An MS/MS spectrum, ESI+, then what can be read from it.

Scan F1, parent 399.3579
4-15%:
163.0173 270.9375 313.2060 319.1974 331.2163 339.2185
15-50%:
297.2979 337.2050
50-100%:
296.2939 [C19H38NO+]
Result: [M+H]+ of C23H46N2O3; probably pendecamaine, CCCCCCCCCCCCCCCC(=O)NCCC[N+](C)(C)CC(=O)[O-] or a near isomer. This scan alone may not settle the call. Retention time: 7.0 min.
Chance of each structure for C23H46N2O3 [M+H]+: pendecamaine, CCCCCCCCCCCCCCCC(=O)NCCC[N+](C)(C)CC(=O)[O-] 0.76; something else 0.24

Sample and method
MS platform: maXis
Study design: Untargeted LC-MS/MS metabolomics of commercial candy and confectionery products from the Global FoodOmics project. Each food item is extracted with ethanol and compared across product types; blanks and a standard mix are included.
Run type: blank
Method: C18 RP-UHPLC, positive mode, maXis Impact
Dataset: GFOP - Food - Plate23 candy complex
MassIVE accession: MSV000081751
